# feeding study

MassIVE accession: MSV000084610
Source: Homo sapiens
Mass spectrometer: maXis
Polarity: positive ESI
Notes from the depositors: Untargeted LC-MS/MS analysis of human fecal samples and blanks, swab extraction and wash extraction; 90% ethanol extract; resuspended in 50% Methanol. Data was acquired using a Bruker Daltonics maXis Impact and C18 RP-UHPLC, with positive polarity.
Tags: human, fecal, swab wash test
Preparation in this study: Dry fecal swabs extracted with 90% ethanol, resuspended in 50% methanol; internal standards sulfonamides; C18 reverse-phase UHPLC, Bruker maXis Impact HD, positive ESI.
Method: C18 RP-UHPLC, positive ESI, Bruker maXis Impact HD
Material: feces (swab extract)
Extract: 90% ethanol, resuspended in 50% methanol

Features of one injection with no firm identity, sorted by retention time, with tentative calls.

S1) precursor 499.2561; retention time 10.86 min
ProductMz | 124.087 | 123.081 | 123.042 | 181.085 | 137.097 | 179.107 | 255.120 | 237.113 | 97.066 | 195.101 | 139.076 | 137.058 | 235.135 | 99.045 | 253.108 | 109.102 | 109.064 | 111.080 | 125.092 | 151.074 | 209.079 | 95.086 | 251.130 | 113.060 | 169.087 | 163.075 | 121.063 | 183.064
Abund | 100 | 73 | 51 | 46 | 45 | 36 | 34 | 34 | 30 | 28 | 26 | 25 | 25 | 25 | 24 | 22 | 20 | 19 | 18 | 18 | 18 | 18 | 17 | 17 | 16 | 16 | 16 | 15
label | - | C8H11O+ | - | - | C9H13O+ | C11H15O2+ | - | C13H17O4+ | C6H9O+ | - | C8H11O2+ | - | C14H19O3+ | C5H7O2+ | C13H17O5+ | C8H13+ | C7H9O+ | C7H11O+ | - | - | - | C7H11+ | - | C6H9O2+ | C9H13O3+ | C10H11O2+ | C6H10NaO+ | -
-> Ion formula probably C23H40NaO10+.

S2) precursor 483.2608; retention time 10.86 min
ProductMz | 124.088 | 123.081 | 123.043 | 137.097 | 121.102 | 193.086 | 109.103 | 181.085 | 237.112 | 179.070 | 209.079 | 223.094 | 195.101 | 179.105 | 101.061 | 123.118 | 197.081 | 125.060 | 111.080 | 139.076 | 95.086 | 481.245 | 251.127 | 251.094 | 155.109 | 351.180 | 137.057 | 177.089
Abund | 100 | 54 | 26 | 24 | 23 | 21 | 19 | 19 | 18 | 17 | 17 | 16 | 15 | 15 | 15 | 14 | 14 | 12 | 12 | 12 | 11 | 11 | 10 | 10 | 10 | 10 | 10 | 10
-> Low-mass fragments fit 123.118 C9H15+, 121.102 C9H13+, 101.061 C5H9O2+, 95.086 C7H11+. Tentative formulas, best first: C25H39O9+ (score 0.16, explains 95%). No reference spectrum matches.

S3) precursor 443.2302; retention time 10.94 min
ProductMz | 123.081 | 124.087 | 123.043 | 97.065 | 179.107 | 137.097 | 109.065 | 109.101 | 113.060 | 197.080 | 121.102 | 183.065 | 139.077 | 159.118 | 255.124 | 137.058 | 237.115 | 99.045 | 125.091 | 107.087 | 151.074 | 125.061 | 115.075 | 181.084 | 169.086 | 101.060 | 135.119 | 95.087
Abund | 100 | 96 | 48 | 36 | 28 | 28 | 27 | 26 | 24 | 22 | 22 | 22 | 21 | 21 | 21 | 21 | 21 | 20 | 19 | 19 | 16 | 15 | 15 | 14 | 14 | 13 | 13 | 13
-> Low-mass fragments fit 121.102 C9H13+, 109.101 C8H13+, 107.087 C8H11+, 95.087 C7H11+. No confident formula. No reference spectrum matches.

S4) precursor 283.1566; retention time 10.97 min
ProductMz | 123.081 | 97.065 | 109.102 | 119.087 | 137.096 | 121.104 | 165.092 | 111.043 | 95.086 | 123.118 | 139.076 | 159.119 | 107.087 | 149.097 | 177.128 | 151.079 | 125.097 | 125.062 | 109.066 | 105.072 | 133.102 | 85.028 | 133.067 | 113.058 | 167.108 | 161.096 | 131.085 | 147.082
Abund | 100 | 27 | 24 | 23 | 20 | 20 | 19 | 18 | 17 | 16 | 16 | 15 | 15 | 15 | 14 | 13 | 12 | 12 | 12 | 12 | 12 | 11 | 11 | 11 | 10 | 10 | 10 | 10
label | C8H11O+ | C6H9O+ | C8H13+ | C9H11+ | C9H13O+ | - | C10H13O2+ | C6H7O2+ | C7H11+ | C9H15+ | C8H11O2+ | - | C8H11+ | C10H13O+ | C12H17O+ | - | C8H13O+ | - | C7H9O+ | - | C10H13+ | C4H5O2+ | - | - | C10H15O2+ | C11H13O+ | C10H11+ | -
-> [M+H]+ of C15H22O5, probably artemisinin, CC1CCC2C(C)C(=O)OC3OC4(C)CCC1C32OO4.
Ranked candidates for C15H22O5 [M+H]+: artemisinin, CC1CCC2C(C)C(=O)OC3OC4(C)CCC1C32OO4, p=0.70 | CC1CCC2CC(=O)OC3(C)OC4(C)CCC1C23OO4, p=0.05 | CC1CCC23OOC(C)(O2)C2OC3(C1)C(C)C(=O)C2C, p=0.04 | CC1COC2OC3(C)CCC4C(C)C(=O)CC1C24OO3, p=0.03 | not listed, p=0.18

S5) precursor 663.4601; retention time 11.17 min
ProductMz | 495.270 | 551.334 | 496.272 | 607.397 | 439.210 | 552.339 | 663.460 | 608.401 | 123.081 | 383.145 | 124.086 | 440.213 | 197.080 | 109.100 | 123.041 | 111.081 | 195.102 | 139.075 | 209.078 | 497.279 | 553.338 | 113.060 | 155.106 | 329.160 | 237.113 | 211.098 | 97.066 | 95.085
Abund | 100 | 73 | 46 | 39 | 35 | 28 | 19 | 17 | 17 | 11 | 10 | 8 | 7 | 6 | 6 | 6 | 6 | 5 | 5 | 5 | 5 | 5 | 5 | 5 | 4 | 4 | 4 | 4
label | C30H40O4P+ | - | - | - | - | - | C42H64O4P+ (precursor) | - | C8H11O+ | - | - | - | - | C8H13+ | - | C7H11O+ | - | - | - | C30H42O4P+ | - | - | - | - | - | - | - | -
-> [M+H]+ of C42H63O4P; a weak lead is Tris(2,4-di-tert-butylphenyl)phosphate, CC(C)(C)c1ccc(OP(=O)(Oc2ccc(C(C)(C)C)cc2C(C)(C)C)Oc2ccc(C(C)(C)C)cc2C(C)(C)C)c(C(C)(C)C)c1 or something close to it. This scan alone may not settle the call.
Ranked candidates for C42H63O4P [M+H]+: Tris(2,4-di-tert-butylphenyl)phosphate, CC(C)(C)c1ccc(OP(=O)(Oc2ccc(C(C)(C)C)cc2C(C)(C)C)Oc2ccc(C(C)(C)C)cc2C(C)(C)C)c(C(C)(C)C)c1, p=0.35 | tris(3,4-ditert-butylphenyl) phosphate, CC(C)(C)c1ccc(OP(=O)(Oc2ccc(C(C)(C)C)c(C(C)(C)C)c2)Oc2ccc(C(C)(C)C)c(C(C)(C)C)c2)cc1C(C)(C)C, p=0.05 | tris(2,6-ditert-butylphenyl) phosphate, CC(C)(C)c1cccc(C(C)(C)C)c1OP(=O)(Oc1c(C(C)(C)C)cccc1C(C)(C)C)Oc1c(C(C)(C)C)cccc1C(C)(C)C, p=0.04 | tris(3,5-ditert-butylphenyl) phosphate, CC(C)(C)c1cc(OP(=O)(Oc2cc(C(C)(C)C)cc(C(C)(C)C)c2)Oc2cc(C(C)(C)C)cc(C(C)(C)C)c2)cc(C(C)(C)C)c1, p=0.03 | tris(2,5-ditert-butylphenyl) phosphate, CC(C)(C)c1ccc(C(C)(C)C)c(OP(=O)(Oc2cc(C(C)(C)C)ccc2C(C)(C)C)Oc2cc(C(C)(C)C)ccc2C(C)(C)C)c1, p=0.03 | not listed, p=0.50

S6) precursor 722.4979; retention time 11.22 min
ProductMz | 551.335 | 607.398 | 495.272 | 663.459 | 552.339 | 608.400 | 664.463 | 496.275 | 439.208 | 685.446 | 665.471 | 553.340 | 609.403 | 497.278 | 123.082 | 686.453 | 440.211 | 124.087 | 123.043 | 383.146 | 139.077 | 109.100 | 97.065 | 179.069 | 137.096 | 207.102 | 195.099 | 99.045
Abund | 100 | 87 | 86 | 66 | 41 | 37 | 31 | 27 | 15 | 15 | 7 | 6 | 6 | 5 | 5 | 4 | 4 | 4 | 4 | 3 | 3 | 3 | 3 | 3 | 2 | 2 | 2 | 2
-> Tentative formulas, best first: C37H73NO10P+ (score 0.28, explains 93%). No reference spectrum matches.

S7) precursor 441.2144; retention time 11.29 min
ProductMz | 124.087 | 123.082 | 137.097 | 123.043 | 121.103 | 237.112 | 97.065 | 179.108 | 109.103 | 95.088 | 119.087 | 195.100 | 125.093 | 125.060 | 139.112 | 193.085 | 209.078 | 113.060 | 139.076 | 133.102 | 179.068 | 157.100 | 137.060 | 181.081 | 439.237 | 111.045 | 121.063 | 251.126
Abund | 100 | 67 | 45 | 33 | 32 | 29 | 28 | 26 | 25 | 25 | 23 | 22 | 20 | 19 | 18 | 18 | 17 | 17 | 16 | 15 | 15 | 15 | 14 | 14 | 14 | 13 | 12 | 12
label | - | C8H11O+ | C9H13O+ | C7H7O2+ | - | C13H17O4+ | C6H9O+ | C11H15O2+ | - | - | C9H11+ | C11H15O3+ | - | C7H9O2+ | C9H15O+ | C11H13O3+ | - | C6H9O2+ | C8H11O2+ | C10H13+ | C10H11O3+ | C12H13+ | C8H9O2+ | - | - | C6H7O2+ | - | C14H19O4+
-> Ion formula probably C22H33O9+. This spectrum alone may not be enough to confirm it.

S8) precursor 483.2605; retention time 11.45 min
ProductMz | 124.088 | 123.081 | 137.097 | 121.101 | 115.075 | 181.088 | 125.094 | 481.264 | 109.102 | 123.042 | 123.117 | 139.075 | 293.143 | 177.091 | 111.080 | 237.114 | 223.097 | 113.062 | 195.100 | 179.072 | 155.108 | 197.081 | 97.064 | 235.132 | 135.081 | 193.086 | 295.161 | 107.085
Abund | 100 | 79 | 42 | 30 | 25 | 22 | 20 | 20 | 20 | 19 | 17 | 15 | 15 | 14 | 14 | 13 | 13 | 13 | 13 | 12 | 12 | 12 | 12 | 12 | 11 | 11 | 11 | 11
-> Low-mass fragments fit 137.097 C9H13O+, 123.117 C9H15+, 121.101 C9H13+, 109.102 C8H13+. Tentative formulas, best first: C25H39O9+ (score 0.37, explains 88%). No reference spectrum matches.

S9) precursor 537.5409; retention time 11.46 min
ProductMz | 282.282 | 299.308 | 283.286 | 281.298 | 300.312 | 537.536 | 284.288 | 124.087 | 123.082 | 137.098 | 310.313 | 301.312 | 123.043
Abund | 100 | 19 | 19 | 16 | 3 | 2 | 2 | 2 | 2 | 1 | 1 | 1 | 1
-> Ion formula probably C34H69N2O2+. This scan alone may not settle the call. Some main peaks are unassigned, so the spectrum may be mixed.

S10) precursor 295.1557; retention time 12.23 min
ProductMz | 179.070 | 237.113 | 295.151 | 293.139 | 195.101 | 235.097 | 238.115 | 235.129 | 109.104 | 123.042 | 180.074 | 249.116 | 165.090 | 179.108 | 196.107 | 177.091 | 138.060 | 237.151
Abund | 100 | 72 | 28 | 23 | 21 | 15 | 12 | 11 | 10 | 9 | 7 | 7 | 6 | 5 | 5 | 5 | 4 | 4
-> Tentative formulas, best first: C16H23O5+ (score 0.42, explains 69%). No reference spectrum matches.

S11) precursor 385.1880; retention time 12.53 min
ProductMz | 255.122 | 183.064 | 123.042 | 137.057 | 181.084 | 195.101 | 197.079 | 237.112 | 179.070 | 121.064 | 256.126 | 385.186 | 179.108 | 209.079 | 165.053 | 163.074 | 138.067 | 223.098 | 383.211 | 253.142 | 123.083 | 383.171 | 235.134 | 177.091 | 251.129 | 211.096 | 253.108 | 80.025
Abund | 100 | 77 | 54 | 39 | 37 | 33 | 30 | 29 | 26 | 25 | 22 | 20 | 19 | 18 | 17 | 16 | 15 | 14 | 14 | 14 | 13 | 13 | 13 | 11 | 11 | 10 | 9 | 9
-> Reads as calcium adduct ion (CaC17H33N2O3S+).

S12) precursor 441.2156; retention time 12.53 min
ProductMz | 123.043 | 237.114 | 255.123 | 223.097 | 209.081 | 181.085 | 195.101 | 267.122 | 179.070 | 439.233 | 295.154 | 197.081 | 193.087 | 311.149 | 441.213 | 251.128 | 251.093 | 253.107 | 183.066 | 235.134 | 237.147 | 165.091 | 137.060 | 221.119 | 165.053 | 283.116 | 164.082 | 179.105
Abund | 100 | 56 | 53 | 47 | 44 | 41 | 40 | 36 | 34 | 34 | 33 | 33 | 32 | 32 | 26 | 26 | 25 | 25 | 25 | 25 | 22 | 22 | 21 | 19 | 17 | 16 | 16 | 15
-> Losses from the precursor: C6H10O4 to 295.154. Tentative formulas, best first: C22H33O9+ (score 0.10, explains 95%). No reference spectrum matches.

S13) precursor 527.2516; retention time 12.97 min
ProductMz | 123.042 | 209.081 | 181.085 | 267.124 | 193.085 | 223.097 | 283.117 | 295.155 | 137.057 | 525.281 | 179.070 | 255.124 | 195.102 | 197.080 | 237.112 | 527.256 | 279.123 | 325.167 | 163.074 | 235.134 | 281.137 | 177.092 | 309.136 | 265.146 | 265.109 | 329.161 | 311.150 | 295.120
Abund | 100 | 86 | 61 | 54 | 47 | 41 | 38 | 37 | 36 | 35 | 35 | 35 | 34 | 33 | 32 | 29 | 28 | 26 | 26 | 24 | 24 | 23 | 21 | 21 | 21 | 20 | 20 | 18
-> Tentative formulas, best first: C26H39O11+ (score 0.12, explains 90%). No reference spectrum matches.

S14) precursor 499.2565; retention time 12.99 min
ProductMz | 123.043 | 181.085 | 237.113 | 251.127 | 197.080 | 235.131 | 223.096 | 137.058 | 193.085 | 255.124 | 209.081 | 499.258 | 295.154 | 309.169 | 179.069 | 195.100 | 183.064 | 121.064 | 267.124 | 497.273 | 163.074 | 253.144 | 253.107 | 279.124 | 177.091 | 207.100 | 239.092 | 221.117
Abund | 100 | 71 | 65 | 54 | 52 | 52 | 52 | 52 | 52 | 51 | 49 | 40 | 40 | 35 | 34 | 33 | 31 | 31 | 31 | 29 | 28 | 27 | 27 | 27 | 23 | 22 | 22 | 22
label | - | - | C13H17O4+ | - | - | - | - | - | - | C13H19O5+ | C11H13O4+ | - | - | - | - | - | - | C8H9O+ | C14H19O5+ | - | - | C14H21O4+ | - | - | C11H13O2+ | - | C12H15O5+ | C13H17O3+
-> Ion formula probably C23H40NaO10+. This scan alone may not settle the call.

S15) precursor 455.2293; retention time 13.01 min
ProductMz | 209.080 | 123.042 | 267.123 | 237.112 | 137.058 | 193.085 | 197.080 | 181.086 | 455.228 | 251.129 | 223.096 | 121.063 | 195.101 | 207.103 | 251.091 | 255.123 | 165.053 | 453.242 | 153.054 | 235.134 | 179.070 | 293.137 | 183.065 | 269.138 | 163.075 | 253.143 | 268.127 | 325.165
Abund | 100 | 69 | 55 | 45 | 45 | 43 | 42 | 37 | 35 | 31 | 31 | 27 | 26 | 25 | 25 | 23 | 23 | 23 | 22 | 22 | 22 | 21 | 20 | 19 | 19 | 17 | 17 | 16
label | - | C5H8NaO2+ | C14H19O5+ | C13H17O4+ | C6H10NaO2+ | C11H13O3+ | - | C10H13O3+ | C21H36NaO9+ (precursor) | C14H19O4+ | C12H15O4+ | C6H10NaO+ | C11H15O3+ | C12H15O3+ | C11H16NaO5+ | C13H19O5+ | - | - | - | C14H19O3+ | C10H11O3+ | C14H22NaO5+ | C9H11O4+ | - | C10H11O2+ | - | - | C17H25O6+
-> Ion C21H36NaO9+, likely [M+Na]+ of C21H36O9; structure open.
